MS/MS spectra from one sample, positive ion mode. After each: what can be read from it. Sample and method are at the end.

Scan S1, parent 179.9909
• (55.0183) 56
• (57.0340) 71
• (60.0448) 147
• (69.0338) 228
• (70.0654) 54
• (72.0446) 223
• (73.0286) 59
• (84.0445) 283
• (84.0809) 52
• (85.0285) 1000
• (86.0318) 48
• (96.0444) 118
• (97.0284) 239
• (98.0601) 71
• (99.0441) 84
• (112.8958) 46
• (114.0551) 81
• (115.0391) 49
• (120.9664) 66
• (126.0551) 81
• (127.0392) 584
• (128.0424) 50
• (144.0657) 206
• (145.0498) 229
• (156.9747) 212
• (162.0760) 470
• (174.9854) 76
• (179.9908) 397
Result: Fragments with one fitting formula: 55.0183 C3H3O+. Eluted at 0.2 min.

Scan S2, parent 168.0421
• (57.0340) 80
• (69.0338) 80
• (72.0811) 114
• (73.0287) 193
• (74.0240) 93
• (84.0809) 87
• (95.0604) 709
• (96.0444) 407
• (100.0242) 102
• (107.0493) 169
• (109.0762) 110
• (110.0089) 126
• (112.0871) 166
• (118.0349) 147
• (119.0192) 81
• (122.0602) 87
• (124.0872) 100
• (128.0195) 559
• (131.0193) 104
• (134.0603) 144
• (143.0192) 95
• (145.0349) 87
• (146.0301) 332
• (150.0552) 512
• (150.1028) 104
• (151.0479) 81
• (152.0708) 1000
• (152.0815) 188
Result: Fragments with one fitting formula: 107.0493 C7H7O+, 96.0444 C5H6NO+, 84.0809 C5H10N+, 74.0240 C2H4NO2+, 73.0287 C3H5O2+, 72.0811 C4H10N+, 69.0338 C4H5O+, 57.0340 C3H5O+. Eluted at 0.3 min.

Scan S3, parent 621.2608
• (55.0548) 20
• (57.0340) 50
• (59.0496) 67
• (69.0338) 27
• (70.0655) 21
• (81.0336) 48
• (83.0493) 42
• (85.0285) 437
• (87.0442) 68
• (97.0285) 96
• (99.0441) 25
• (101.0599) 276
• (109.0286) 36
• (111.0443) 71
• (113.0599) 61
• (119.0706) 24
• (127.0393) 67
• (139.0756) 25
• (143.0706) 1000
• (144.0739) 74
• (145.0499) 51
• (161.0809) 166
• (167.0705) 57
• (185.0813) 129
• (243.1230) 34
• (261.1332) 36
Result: Tentative composition C24H45O18+. (p = 0.78). Eluted at 0.5 min.
Peak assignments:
m/z 185.0813 C9H13O4+
m/z 167.0705 C9H11O3+
m/z 161.0809 C7H13O4+
m/z 145.0499 C6H9O4+
m/z 143.0706 C7H11O3+
m/z 127.0393 C6H7O3+
m/z 113.0599 C6H9O2+
m/z 111.0443 C6H7O2+
m/z 101.0599 C5H9O2+
m/z 97.0285 C5H5O2+
m/z 87.0442 C4H7O2+
m/z 85.0285 C4H5O2+
m/z 83.0493 C5H7O+
m/z 81.0336 C5H5O+
m/z 59.0496 C3H7O+
m/z 57.0340 C3H5O+

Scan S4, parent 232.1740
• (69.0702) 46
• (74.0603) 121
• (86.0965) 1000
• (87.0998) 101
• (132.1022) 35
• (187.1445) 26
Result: Tentatively H-Ile-Val-OH, CCC(C)C(N)C(=O)NC(C(=O)O)C(C)C or a related isomer (C11H22N2O3, [M+H]+). Class: Carboxylic acids and derivatives. What was isolated is the M+1 isotope of that ion. (p = 0.54). Eluted at 0.7 min.

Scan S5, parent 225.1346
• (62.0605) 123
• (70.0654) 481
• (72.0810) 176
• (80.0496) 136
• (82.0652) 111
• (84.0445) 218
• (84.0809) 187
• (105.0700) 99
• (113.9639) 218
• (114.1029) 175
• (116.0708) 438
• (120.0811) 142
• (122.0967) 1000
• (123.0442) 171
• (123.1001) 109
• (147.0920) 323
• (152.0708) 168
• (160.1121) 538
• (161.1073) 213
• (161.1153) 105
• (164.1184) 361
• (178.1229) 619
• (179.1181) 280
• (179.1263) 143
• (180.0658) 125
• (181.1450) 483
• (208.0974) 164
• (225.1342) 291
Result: Tentative composition C10H17N4O2+. The call may need more than this one scan. (p = 0.82). Eluted at 0.7 min.
Peak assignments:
m/z 225.1342 C10H17N4O2+ precursor
m/z 181.1450 C9H17N4+ (loss of CO2)
m/z 164.1184 C9H14N3+ (loss of CH3NO2)
m/z 152.0708 C8H10NO2+ (loss of C2H7N3)
m/z 147.0920 C9H11N2+ (loss of CH6N2O2)
m/z 123.0442 C7H7O2+
m/z 122.0967 C8H12N+
m/z 120.0811 C8H10N+
m/z 116.0708 C5H10NO2+
m/z 114.1029 C5H12N3+
m/z 105.0700 C8H9+
m/z 84.0809 C5H10N+
m/z 84.0445 C4H6NO+
m/z 82.0652 C5H8N+
m/z 80.0496 C5H6N+
m/z 72.0810 C4H10N+
m/z 70.0654 C4H8N+
m/z 62.0605 C2H8NO+

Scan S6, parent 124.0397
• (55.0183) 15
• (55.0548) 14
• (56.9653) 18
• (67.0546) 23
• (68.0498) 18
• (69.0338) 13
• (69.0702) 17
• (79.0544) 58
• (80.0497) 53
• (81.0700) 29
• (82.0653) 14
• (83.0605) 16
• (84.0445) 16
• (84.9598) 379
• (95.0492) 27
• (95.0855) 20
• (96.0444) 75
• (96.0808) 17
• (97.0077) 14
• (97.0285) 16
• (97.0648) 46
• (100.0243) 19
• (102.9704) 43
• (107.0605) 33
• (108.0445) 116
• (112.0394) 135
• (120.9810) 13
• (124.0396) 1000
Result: Tentative composition C6H6NO2+. The call may need more than this one scan. Eluted at 0.8 min.

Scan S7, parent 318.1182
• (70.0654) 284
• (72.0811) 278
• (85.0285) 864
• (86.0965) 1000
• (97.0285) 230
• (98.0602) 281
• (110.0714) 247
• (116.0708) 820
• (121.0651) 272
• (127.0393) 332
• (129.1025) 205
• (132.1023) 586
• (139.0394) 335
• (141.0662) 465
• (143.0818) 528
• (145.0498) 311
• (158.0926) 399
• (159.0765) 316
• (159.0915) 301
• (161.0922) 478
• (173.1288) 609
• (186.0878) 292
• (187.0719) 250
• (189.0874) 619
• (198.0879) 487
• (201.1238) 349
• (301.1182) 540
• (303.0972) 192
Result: Fragments with one fitting formula: 161.0922 C6H13N2O3+, 159.0915 C10H11N2+, 159.0765 C6H11N2O3+, 158.0926 C6H12N3O2+, 145.0498 C6H9O4+, 143.0818 C6H11N2O2+, 141.0662 C6H9N2O2+, 139.0394 C7H7O3+, 132.1023 C6H14NO2+, 129.1025 C6H13N2O+, 127.0393 C6H7O3+, 121.0651 C8H9O+, 116.0708 C5H10NO2+, 110.0714 C5H8N3+, 98.0602 C5H8NO+, 97.0285 C5H5O2+, 86.0965 C5H12N+, 85.0285 C4H5O2+, 72.0811 C4H10N+, 70.0654 C4H8N+. Commonly read as 159.0915 (tryptophan immonium), 110.0714 (histidine immonium), 86.0965 (leucine or isoleucine immonium), though other structures fit. Eluted at 0.8 min.

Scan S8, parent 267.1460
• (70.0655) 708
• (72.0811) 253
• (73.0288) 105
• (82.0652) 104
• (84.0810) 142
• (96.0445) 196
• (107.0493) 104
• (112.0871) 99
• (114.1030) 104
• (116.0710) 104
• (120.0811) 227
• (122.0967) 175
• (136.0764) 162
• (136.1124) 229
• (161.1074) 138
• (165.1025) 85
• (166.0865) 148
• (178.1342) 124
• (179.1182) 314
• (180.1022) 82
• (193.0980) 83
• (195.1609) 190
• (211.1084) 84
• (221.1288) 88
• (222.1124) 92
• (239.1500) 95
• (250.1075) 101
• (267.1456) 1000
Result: Ranked ion formulas (unconfirmed): C12H19N4O3+ (96% of fragment height). The first would be C12H18N4O3 as [M+H]+. Under C12H19N4O3+: peaks explained: 239.1500 C11H19N4O2+, 211.1084 C10H15N2O3+, 195.1609 C10H19N4+, 193.0980 C10H13N2O2+, 180.1022 C10H14NO2+, 179.1182 C10H15N2O+, 178.1342 C10H16N3+, 166.0865 C9H12NO2+, 165.1025 C9H13N2O+, 161.1074 C10H13N2+, 136.1124 C9H14N+, 136.0764 C8H10NO+, 122.0967 C8H12N+, 120.0811 C8H10N+, 116.0710 C5H10NO2+, 114.1030 C5H12N3+, 112.0871 C5H10N3+, 107.0493 C7H7O+, 96.0445 C5H6NO+, 84.0810 C5H10N+, 82.0652 C5H8N+, 73.0288 C3H5O2+, 72.0811 C4H10N+, 70.0655 C4H8N+. Eluted at 1.0 min.

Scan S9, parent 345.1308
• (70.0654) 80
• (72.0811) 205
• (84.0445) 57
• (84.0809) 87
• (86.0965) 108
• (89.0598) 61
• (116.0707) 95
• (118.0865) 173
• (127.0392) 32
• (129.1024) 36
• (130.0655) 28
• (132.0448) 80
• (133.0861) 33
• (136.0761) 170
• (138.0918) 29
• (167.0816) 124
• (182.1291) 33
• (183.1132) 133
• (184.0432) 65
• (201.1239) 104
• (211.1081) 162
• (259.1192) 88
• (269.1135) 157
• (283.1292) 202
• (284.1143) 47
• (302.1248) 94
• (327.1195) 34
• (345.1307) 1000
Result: Precursor loses H2O to 327.1195, HNCO to 302.1248. Fragments with one fitting formula: 167.0816 C8H11N2O2+, 138.0918 C8H12NO+, 136.0761 C8H10NO+, 133.0861 C6H13O3+, 130.0655 C9H8N+, 129.1024 C6H13N2O+, 127.0392 C6H7O3+, 118.0865 C5H12NO2+, 116.0707 C5H10NO2+, 89.0598 C4H9O2+, 86.0965 C5H12N+, 84.0809 C5H10N+, 84.0445 C4H6NO+, 72.0811 C4H10N+, 70.0654 C4H8N+. Commonly read as 136.0761 (tyrosine immonium), 133.0861 (polyethylene glycol unit), 89.0598 (polyethylene glycol unit), though other structures fit. Eluted at 1.0 min.

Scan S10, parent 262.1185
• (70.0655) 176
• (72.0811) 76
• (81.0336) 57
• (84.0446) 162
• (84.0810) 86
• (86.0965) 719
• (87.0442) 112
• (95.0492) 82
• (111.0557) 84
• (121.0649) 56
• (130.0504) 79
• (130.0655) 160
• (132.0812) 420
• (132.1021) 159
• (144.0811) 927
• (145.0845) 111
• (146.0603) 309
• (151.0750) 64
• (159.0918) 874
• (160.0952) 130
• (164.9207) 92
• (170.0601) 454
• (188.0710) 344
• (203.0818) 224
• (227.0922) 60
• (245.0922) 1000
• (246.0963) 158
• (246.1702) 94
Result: Likely Trp-gly, NC(Cc1c[nH]c2ccccc12)C(=O)NCC(=O)O or a close isomer (C13H15N3O3, [M+H]+). Class: Carboxylic acids and derivatives. (p = 0.76). Eluted at 1.2 min.
Structure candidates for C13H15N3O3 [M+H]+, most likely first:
Trp-gly, NC(Cc1c[nH]c2ccccc12)C(=O)NCC(=O)O 0.76
other 0.24
Peak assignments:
m/z 245.0922 C13H13N2O3+ (loss of NH3)
m/z 203.0818 C11H11N2O2+ (loss of C2H5NO)
m/z 188.0710 C11H10NO2+ (loss of C2H6N2O)
m/z 170.0601 C11H8NO+ (loss of C2H8N2O2)
m/z 159.0918 C10H11N2+
m/z 151.0750 C9H11O2+
m/z 146.0603 C9H8NO+
m/z 144.0811 C10H10N+
m/z 132.0812 C9H10N+
m/z 130.0655 C9H8N+
m/z 130.0504 C5H8NO3+
m/z 121.0649 C8H9O+
m/z 111.0557 C5H7N2O+
m/z 95.0492 C6H7O+
m/z 87.0442 C4H7O2+
m/z 86.0965 C5H12N+
m/z 84.0810 C5H10N+
m/z 84.0446 C4H6NO+
m/z 81.0336 C5H5O+
m/z 72.0811 C4H10N+
m/z 70.0655 C4H8N+

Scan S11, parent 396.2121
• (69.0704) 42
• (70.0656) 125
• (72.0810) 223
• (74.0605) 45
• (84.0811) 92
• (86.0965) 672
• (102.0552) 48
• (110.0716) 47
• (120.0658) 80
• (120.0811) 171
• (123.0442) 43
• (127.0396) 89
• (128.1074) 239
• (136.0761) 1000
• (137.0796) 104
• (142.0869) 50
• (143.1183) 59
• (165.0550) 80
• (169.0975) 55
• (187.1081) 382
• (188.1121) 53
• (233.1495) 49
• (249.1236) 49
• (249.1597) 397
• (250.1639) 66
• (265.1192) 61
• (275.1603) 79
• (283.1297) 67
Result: Tentatively Leu-Tyr-Thr, CC(C)CC(N)C(=O)NC(Cc1ccc(O)cc1)C(=O)NC(C(=O)O)C(C)O or a related isomer (C19H29N3O6, [M+H]+). (p = 0.51). Eluted at 1.3 min.
Peak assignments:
m/z 283.1297 C13H19N2O5+
m/z 275.1603 C12H23N2O5+
m/z 265.1192 C13H17N2O4+
m/z 249.1597 C14H21N2O2+
m/z 249.1236 C13H17N2O3+
m/z 233.1495 C10H21N2O4+
m/z 187.1081 C8H15N2O3+
m/z 169.0975 C8H13N2O2+
m/z 165.0550 C9H9O3+
m/z 143.1183 C7H15N2O+
m/z 142.0869 C7H12NO2+
m/z 136.0761 C8H10NO+
m/z 128.1074 C7H14NO+
m/z 127.0396 C6H7O3+
m/z 123.0442 C7H7O2+
m/z 120.0811 C8H10N+
m/z 120.0658 C4H10NO3+
m/z 110.0716 C5H8N3+
m/z 102.0552 C4H8NO2+
m/z 86.0965 C5H12N+
m/z 84.0811 C5H10N+
m/z 74.0605 C3H8NO+
m/z 72.0810 C4H10N+
m/z 70.0656 C4H8N+
m/z 69.0704 C5H9+

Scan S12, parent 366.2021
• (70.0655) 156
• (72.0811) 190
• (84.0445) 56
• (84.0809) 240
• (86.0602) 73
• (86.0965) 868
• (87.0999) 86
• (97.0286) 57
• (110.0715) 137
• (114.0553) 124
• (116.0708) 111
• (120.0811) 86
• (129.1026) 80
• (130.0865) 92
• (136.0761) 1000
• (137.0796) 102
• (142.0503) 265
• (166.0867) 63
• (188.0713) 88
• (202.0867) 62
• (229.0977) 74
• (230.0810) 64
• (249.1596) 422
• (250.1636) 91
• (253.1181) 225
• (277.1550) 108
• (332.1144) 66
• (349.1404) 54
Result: Tentatively Ile-Tyr-Ala, CCC(C)C(N)C(=O)NC(Cc1ccc(O)cc1)C(=O)NC(C)C(=O)O or a related isomer (C18H27N3O5, [M+H]+). (p = 0.50). Eluted at 1.4 min.
Peak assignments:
m/z 277.1550 C15H21N2O3+ (loss of C3H7NO2)
m/z 253.1181 C12H17N2O4+
m/z 249.1596 C14H21N2O2+
m/z 202.0867 C12H12NO2+
m/z 188.0713 C11H10NO2+
m/z 166.0867 C9H12NO2+
m/z 142.0503 C6H8NO3+
m/z 136.0761 C8H10NO+
m/z 130.0865 C6H12NO2+
m/z 129.1026 C6H13N2O+
m/z 120.0811 C8H10N+
m/z 116.0708 C5H10NO2+
m/z 114.0553 C5H8NO2+
m/z 110.0715 C5H8N3+
m/z 97.0286 C5H5O2+
m/z 86.0965 C5H12N+
m/z 86.0602 C4H8NO+
m/z 84.0809 C5H10N+
m/z 84.0445 C4H6NO+
m/z 72.0811 C4H10N+
m/z 70.0655 C4H8N+

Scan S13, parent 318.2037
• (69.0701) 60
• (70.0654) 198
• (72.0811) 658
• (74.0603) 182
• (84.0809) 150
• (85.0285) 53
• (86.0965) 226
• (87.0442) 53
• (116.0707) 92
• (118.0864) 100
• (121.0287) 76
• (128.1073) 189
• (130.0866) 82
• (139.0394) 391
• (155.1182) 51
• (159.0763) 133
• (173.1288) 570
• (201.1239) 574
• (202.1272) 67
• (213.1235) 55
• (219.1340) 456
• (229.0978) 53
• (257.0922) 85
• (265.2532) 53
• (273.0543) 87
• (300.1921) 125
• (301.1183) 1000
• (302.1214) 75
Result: The ion is C14H28N3O5+. (p = 1.00). Eluted at 1.4 min.
Peak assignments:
m/z 300.1921 C14H26N3O4+ (loss of H2O)
m/z 219.1340 C9H19N2O4+ (loss of C5H9NO)
m/z 213.1235 C10H17N2O3+
m/z 201.1239 C9H17N2O3+
m/z 173.1288 C8H17N2O2+
m/z 159.0763 C6H11N2O3+
m/z 155.1182 C8H15N2O+
m/z 139.0394 C7H7O3+
m/z 130.0866 C6H12NO2+
m/z 128.1073 C7H14NO+
m/z 121.0287 C7H5O2+
m/z 118.0864 C5H12NO2+
m/z 116.0707 C5H10NO2+
m/z 87.0442 C4H7O2+
m/z 86.0965 C5H12N+
m/z 85.0285 C4H5O2+
m/z 84.0809 C5H10N+
m/z 74.0603 C3H8NO+
m/z 72.0811 C4H10N+
m/z 70.0654 C4H8N+
m/z 69.0701 C5H9+

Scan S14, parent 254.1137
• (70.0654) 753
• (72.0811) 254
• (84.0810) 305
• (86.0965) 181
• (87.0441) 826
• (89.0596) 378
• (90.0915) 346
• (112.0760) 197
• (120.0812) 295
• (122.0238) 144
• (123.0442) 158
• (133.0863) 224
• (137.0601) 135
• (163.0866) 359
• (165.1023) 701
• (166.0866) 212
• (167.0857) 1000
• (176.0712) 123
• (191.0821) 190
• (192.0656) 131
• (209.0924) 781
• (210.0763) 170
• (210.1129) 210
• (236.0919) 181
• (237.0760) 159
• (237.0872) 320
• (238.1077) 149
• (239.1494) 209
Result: Likely formula C11H15N3O4 ([M+H]+, ion C11H16N3O4+). (p = 0.78). Eluted at 1.5 min.
Peak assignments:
m/z 237.0872 C11H13N2O4+ (loss of NH3)
m/z 210.0763 C10H12NO4+ (loss of CH4N2)
m/z 209.0924 C10H13N2O3+ (loss of CH3NO)
m/z 192.0656 C10H10NO3+ (loss of CH6N2O)
m/z 191.0821 C10H11N2O2+ (loss of CH5NO2)
m/z 176.0712 C10H10NO2+ (loss of CH6N2O2)
m/z 166.0866 C9H12NO2+ (loss of C2H4N2O2)
m/z 165.1023 C9H13N2O+ (loss of C2H3NO3)
m/z 163.0866 C9H11N2O+ (loss of C2H5NO3)
m/z 137.0601 C8H9O2+
m/z 133.0863 C6H13O3+
m/z 123.0442 C7H7O2+
m/z 122.0238 C6H4NO2+
m/z 120.0812 C8H10N+
m/z 112.0760 C6H10NO+
m/z 90.0915 C4H12NO+
m/z 89.0596 C4H9O2+
m/z 87.0441 C4H7O2+
m/z 86.0965 C5H12N+
m/z 84.0810 C5H10N+
m/z 72.0811 C4H10N+
m/z 70.0654 C4H8N+

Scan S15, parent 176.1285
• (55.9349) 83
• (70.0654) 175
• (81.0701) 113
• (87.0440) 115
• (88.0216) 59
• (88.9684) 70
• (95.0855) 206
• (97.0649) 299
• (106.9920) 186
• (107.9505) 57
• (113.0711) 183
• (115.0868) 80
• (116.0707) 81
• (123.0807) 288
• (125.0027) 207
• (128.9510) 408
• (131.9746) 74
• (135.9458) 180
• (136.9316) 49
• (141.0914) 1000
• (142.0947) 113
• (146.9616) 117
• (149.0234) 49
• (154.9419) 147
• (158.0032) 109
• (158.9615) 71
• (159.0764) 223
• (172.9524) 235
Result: Likely formula C8H14O3 ([M+NH4]+, ion C8H18NO3+). (p = 0.88). Eluted at 1.5 min.
Structure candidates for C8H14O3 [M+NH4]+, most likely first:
5-ethyl-5-[(1R)-1-hydroxyethyl]oxolan-2-one, CCC1(C(C)O)CCC(=O)O1 0.04
4-ethyl-5-oxohexanoic acid, CCC(CCC(=O)O)C(C)=O 0.04
6-(1-hydroxyethyl)-5-methyloxan-2-one, CC(O)C1OC(=O)CCC1C 0.04
other 0.88
Peak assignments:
m/z 141.0914 C8H13O2+ (loss of H2O + NH3)
m/z 123.0807 C8H11O+ (loss of 2 H2O + NH3)
m/z 97.0649 C6H9O+ (loss of C2H9NO2)
m/z 95.0855 C7H11+ (loss of CH7NO3)
m/z 87.0440 C4H7O2+ (loss of C4H11NO)
m/z 81.0701 C6H9+ (loss of C2H9NO3)

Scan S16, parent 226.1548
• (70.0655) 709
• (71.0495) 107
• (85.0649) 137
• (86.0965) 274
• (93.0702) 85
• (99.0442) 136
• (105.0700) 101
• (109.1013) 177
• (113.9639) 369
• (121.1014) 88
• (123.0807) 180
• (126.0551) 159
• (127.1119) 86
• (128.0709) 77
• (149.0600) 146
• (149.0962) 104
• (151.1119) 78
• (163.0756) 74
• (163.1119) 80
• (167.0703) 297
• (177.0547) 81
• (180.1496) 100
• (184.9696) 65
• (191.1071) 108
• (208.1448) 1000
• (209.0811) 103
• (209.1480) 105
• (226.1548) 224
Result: Tentative composition C11H20N3O2+. (p = 0.58). Eluted at 1.7 min.
Peak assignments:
m/z 226.1548 C11H20N3O2+ precursor
m/z 208.1448 C11H18N3O+ (loss of H2O)
m/z 180.1496 C10H18N3+ (loss of CH2O2)
m/z 151.1119 C10H15O+ (loss of CH5N3O)
m/z 149.0962 C10H13O+ (loss of CH7N3O)
m/z 128.0709 C6H10NO2+ (loss of C5H10N2)
m/z 127.1119 C8H15O+ (loss of C3H5N3O)
m/z 126.0551 C6H8NO2+
m/z 123.0807 C8H11O+
m/z 121.1014 C9H13+
m/z 109.1013 C8H13+
m/z 105.0700 C8H9+
m/z 99.0442 C5H7O2+
m/z 93.0702 C7H9+
m/z 86.0965 C5H12N+
m/z 85.0649 C5H9O+
m/z 71.0495 C4H7O+
m/z 70.0655 C4H8N+

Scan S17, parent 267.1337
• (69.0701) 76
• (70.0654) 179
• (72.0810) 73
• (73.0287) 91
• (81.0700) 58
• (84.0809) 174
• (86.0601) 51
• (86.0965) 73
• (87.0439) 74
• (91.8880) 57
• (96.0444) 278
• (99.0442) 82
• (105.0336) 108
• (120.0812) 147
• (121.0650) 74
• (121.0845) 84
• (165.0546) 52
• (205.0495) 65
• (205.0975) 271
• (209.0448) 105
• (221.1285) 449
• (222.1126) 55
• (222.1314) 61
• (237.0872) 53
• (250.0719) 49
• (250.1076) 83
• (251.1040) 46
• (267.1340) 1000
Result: Likely formula C13H18N2O4 ([M+H]+, ion C13H19N2O4+). This scan alone may not settle the call. (p = 0.72). Eluted at 1.8 min.
Peak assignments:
m/z 267.1340 C13H19N2O4+ precursor
m/z 251.1040 C12H15N2O4+ (loss of CH4)
m/z 250.1076 C13H16NO4+ (loss of NH3)
m/z 237.0872 C11H13N2O4+ (loss of C2H6)
m/z 222.1126 C12H16NO3+ (loss of CH3NO)
m/z 221.1285 C12H17N2O2+ (loss of CH2O2)
m/z 205.0975 C11H13N2O2+ (loss of C2H6O2)
m/z 165.0546 C9H9O3+
m/z 121.0650 C8H9O+
m/z 120.0812 C8H10N+
m/z 105.0336 C7H5O+
m/z 99.0442 C5H7O2+
m/z 96.0444 C5H6NO+
m/z 87.0439 C4H7O2+
m/z 86.0965 C5H12N+
m/z 86.0601 C4H8NO+
m/z 84.0809 C5H10N+
m/z 81.0700 C6H9+
m/z 73.0287 C3H5O2+
m/z 72.0810 C4H10N+
m/z 70.0654 C4H8N+
m/z 69.0701 C5H9+

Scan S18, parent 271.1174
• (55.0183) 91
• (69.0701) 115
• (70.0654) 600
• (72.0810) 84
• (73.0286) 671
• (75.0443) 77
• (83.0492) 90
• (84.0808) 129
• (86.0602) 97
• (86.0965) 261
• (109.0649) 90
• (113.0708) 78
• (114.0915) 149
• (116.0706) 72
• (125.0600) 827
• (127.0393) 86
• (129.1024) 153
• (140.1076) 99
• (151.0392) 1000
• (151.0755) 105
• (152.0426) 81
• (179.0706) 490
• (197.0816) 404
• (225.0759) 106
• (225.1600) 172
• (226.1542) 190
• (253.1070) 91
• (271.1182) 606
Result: Precursor loses C2H6O to 225.0759, C6H10O4 to 125.0600. Fragments with one fitting formula: 151.0755 C9H11O2+, 140.1076 C8H14NO+, 129.1024 C6H13N2O+, 127.0393 C6H7O3+, 125.0600 C7H9O2+, 116.0706 C5H10NO2+, 114.0915 C6H12NO+, 113.0708 C5H9N2O+, 109.0649 C7H9O+, 86.0965 C5H12N+, 86.0602 C4H8NO+, 84.0808 C5H10N+, 83.0492 C5H7O+, 75.0443 C3H7O2+, 73.0286 C3H5O2+, 72.0810 C4H10N+, 70.0654 C4H8N+, 69.0701 C5H9+, 55.0183 C3H3O+. Commonly read as 86.0965 (leucine or isoleucine immonium), 70.0654 (proline immonium), though other structures fit. Eluted at 1.9 min.

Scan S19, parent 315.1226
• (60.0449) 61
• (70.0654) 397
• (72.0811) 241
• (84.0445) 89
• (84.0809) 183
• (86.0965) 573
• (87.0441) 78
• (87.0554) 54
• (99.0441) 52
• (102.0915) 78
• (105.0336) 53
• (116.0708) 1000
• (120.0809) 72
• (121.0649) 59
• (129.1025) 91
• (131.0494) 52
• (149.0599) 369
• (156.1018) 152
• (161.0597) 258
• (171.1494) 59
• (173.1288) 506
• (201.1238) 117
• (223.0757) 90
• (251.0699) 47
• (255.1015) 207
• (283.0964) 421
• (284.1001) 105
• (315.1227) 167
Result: Precursor loses CH4O to 283.0964, C2H4O2 to 255.1015. Fragments with one fitting formula: 173.1288 C8H17N2O2+, 171.1494 C9H19N2O+, 156.1018 C8H14NO2+, 129.1025 C6H13N2O+, 121.0649 C8H9O+, 120.0809 C8H10N+, 116.0708 C5H10NO2+, 102.0915 C5H12NO+, 99.0441 C5H7O2+, 87.0554 C3H7N2O+, 87.0441 C4H7O2+, 86.0965 C5H12N+, 84.0809 C5H10N+, 84.0445 C4H6NO+, 72.0811 C4H10N+, 70.0654 C4H8N+, 60.0449 C2H6NO+. Commonly read as 86.0965 (leucine or isoleucine immonium), 84.0809 (lysine or pipecolate immonium), 70.0654 (proline immonium), though other structures fit. Eluted at 2.1 min.

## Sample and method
Organism or sample type: Homo sapiens
MS platform: Q Exactive
Study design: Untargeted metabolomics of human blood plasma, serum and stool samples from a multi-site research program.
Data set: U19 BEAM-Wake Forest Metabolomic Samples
Tags: Serum, Plasma, Fecal
